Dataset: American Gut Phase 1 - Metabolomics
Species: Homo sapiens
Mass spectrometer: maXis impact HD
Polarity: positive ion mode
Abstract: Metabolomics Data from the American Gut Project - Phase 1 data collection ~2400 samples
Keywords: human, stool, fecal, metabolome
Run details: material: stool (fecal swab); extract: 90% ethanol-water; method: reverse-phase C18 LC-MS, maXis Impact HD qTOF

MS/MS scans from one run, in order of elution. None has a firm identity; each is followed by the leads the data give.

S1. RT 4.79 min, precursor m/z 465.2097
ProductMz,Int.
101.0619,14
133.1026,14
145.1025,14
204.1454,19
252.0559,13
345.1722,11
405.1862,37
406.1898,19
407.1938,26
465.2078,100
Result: Tentative composition C22H34NaO9+. This scan alone may not settle the call.

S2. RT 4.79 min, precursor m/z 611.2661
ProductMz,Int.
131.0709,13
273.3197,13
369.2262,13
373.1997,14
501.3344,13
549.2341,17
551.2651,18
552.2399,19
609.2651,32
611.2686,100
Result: Small ions: 131.0709 C6H11O3+.

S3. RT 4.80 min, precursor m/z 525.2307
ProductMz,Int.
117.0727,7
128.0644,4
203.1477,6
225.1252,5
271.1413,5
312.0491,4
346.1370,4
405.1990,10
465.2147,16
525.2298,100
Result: Tentative composition C24H38NaO11+. This scan alone may not settle the call.

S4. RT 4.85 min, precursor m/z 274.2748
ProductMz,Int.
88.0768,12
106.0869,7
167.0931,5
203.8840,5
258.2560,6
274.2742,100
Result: Ion formula C16H36NO2+; adduct and structure open.

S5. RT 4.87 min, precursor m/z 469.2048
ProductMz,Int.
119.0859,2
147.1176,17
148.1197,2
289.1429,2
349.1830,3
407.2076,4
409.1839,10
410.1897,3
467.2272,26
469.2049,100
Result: Tentative composition C21H34NaO10+. This scan alone may not settle the call.

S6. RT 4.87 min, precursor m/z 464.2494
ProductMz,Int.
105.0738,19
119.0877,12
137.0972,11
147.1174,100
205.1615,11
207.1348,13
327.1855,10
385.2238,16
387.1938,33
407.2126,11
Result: Likely formula C21H34O10 ([M+NH4]+, ion C21H38NO10+). This scan alone may not settle the call.
Peak formulas, by exact mass: 385.2238: C20H33O7+ (loss of CH5NO3); 147.1174: C11H15+

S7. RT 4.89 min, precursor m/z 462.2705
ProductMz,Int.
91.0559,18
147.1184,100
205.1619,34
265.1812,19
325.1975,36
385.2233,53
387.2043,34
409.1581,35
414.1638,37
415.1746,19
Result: Ion formula C22H40NO9+; adduct and structure open. This scan alone may not settle the call. Much of the strong signal is not assigned to this ion.

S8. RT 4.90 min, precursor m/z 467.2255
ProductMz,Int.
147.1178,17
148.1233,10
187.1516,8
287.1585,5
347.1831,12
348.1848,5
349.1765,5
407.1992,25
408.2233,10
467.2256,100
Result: Tentative composition C22H36NaO9+. This scan alone may not settle the call.

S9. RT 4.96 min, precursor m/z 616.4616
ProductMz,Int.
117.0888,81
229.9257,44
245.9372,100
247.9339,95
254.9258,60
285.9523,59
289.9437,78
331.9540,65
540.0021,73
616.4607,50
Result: Tentative composition C30H66NO11+. This scan alone may not settle the call. Much of the strong signal is not assigned to this ion.

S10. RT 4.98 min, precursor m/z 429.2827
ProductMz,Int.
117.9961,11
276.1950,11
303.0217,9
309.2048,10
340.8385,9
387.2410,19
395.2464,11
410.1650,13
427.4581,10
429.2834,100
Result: Tentative composition C26H38NO4+. The selected precursor is its M+1 isotope peak.

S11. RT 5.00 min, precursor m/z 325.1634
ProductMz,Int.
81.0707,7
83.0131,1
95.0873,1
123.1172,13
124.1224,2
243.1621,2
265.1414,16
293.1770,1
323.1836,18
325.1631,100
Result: Tentative composition C15H26NaO6+. This scan alone may not settle the call.
Peak formulas, by exact mass: 325.1631: precursor; 265.1414: C13H22NaO4+ (loss of C2H4O2); 123.1172: C9H15+; 83.0131: C4H3O2+; 81.0707: C6H9+

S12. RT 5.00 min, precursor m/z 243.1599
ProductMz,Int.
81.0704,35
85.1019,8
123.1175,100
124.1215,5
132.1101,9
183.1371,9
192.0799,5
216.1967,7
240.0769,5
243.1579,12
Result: Likely formula C13H22O4 ([M+H]+, ion C13H23O4+). This scan alone may not settle the call.
Peak formulas, by exact mass: 243.1579: precursor; 183.1371: C11H19O2+ (loss of C2H4O2); 123.1175: C9H15+ (loss of C4H8O4); 85.1019: C6H13+ (loss of C7H10O4); 81.0704: C6H9+ (loss of C7H14O4)

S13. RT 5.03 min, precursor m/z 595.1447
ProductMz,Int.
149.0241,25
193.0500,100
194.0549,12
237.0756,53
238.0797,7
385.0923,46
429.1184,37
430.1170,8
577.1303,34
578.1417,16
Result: [M+H]+ of C30H26O13; best candidate, uncertain: O=C(O)c1ccc(C(=O)OCCOC(=O)c2ccc(C(=O)OCCOC(=O)c3ccc(C(=O)OCCO)cc3)cc2)cc1.
Possible structures for C30H26O13 [M+H]+ (probability): O=C(O)c1ccc(C(=O)OCCOC(=O)c2ccc(C(=O)OCCOC(=O)c3ccc(C(=O)OCCO)cc3)cc2)cc1 (60%); not listed (40%)
Peak formulas, by exact mass: 578.1417: C30H26O12+•; 577.1303: C30H25O12+ (loss of H2O); 429.1184: C22H21O9+ (loss of C8H6O4); 385.0923: C20H17O8+; 237.0756: C12H13O5+; 193.0500: C10H9O4+

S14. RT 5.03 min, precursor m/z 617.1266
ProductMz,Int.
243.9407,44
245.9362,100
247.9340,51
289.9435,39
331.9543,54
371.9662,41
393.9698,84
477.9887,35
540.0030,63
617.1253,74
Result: Ion formula C30H26NaO13+; adduct and structure open. This ion alone may not settle the call. Much of the strong signal is not assigned to this ion.

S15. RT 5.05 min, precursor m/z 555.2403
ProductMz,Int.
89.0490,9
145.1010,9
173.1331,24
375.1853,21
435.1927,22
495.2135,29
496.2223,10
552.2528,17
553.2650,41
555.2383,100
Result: Tentative composition C25H40NaO12+. This scan alone may not settle the call.

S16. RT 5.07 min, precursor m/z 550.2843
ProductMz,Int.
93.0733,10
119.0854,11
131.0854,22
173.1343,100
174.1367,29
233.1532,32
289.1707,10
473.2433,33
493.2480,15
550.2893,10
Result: Tentative composition C25H44NO12+. This scan alone may not settle the call. Much of the strong signal is not assigned to this ion.

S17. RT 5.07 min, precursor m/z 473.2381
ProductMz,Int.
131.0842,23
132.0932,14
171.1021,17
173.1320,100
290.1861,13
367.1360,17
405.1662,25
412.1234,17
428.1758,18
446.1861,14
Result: Small ions: 173.1320 C13H17+, 171.1021 C9H15O3+.

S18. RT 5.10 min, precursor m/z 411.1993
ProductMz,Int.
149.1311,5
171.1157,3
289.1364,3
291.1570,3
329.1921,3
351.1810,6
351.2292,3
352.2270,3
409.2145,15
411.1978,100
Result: Tentative composition C19H32NaO8+. This scan alone may not settle the call.

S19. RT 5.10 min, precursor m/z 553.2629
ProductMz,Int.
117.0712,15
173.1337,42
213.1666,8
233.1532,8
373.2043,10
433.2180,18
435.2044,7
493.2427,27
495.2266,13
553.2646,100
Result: Tentative composition C26H42NaO11+. This scan alone may not settle the call.

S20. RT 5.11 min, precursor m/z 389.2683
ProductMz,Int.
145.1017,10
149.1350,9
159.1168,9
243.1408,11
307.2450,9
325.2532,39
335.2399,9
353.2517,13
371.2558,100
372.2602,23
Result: Ion formula C24H37O4+; adduct and structure open. This scan alone may not settle the call.
Possible structures for C24H36O4 [M+H]+ (probability): 3,12-Diketocholanic acid, CC(CCC(=O)O)C1CCC2C3CCC4CC(=O)CCC4(C)C3CC(=O)C12C (22%); not listed (78%)
Peak formulas, by exact mass: 371.2558: C24H35O3+ (loss of H2O); 325.2532: C23H33O+ (loss of CH2O2 + H2O); 159.1168: C12H15+; 145.1017: C11H13+

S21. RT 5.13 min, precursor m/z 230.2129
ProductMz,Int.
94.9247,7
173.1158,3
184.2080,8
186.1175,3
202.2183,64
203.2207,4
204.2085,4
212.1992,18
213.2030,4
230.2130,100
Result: Precursor loses CO to 202.2183, CH2O2 to 184.2080.

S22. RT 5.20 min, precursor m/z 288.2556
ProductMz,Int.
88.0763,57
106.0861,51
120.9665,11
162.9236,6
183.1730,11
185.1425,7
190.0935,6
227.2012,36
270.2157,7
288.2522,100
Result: Small ions: 88.0763 C4H10NO+.

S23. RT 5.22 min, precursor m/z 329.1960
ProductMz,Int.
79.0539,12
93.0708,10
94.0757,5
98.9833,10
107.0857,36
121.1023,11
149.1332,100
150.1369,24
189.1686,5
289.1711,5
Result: Ion formula C17H29O6+; adduct and structure open. This scan alone may not settle the call.
Peak formulas, by exact mass: 149.1332: C11H17+ (loss of C6H12O6); 107.0857: C8H11+; 79.0539: C6H7+

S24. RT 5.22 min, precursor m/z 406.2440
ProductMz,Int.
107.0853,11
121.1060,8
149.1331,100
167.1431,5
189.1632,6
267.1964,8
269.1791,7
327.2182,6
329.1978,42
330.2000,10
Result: Tentative composition C19H36NO8+. This scan alone may not settle the call.
Peak formulas, by exact mass: 267.1964: C16H27O3+ (loss of C3H9NO5); 189.1632: C14H21+; 167.1431: C11H19O+; 149.1331: C11H17+; 107.0853: C8H11+

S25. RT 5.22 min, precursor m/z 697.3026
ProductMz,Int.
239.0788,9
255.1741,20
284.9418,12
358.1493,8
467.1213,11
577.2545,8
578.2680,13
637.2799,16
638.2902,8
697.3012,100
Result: Tentative composition C32H50NaO15+. This scan alone may not settle the call.
Peak formulas, by exact mass: 697.3012: precursor; 637.2799: C30H46NaO13+ (loss of C2H4O2); 255.1741: C18H23O+

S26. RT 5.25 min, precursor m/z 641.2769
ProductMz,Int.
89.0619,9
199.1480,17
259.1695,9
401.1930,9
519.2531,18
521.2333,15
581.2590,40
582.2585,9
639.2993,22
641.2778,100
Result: Tentative composition C29H46NaO14+. This scan alone may not settle the call.
Peak formulas, by exact mass: 641.2778: precursor; 521.2333: C25H38NaO10+ (loss of C4H8O4); 519.2531: C26H40NaO9+ (loss of C3H6O5); 401.1930: C21H30NaO6+; 259.1695: C17H23O2+; 199.1480: C15H19+

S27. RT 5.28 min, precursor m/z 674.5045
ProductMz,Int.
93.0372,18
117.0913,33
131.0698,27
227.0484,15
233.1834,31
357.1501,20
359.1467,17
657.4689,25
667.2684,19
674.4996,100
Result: Tentative composition C33H72NO12+. This scan alone may not settle the call.

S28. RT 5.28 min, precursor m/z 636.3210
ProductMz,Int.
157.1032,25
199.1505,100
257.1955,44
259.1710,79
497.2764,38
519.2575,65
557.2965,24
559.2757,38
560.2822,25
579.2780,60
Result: Tentative composition C29H50NO14+. This ion alone may not settle the call.

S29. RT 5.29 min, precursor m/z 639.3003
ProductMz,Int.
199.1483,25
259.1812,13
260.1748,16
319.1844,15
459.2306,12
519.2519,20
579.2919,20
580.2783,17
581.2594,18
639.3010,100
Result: Tentative composition C30H48NaO13+. This scan alone may not settle the call.

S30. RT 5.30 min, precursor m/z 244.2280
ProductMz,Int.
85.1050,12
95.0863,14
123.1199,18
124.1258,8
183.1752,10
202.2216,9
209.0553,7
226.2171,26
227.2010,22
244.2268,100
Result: [M+H]+ of C14H29NO2; probably N-lauroylethanolamine, CCCCCCCCCCCC(=O)NCCO or a near isomer.

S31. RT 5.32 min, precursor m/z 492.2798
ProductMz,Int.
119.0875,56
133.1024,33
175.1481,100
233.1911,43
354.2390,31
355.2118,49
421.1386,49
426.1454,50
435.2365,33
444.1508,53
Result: Ion formula C23H42NO10+; adduct and structure open. This scan alone may not settle the call. Much of the strong signal is not assigned to this ion.

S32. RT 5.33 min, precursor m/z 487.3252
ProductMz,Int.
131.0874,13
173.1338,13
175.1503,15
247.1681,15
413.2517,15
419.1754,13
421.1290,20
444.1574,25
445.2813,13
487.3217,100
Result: Unassigned.

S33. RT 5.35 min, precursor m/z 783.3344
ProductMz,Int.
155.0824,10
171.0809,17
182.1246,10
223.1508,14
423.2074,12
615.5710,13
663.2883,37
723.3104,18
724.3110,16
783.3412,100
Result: Precursor loses C2H4O2 to 723.3104.

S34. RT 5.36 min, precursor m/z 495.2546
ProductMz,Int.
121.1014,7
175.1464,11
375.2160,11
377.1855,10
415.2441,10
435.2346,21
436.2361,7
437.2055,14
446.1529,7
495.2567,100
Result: Tentative composition C24H40NaO9+. This scan alone may not settle the call.
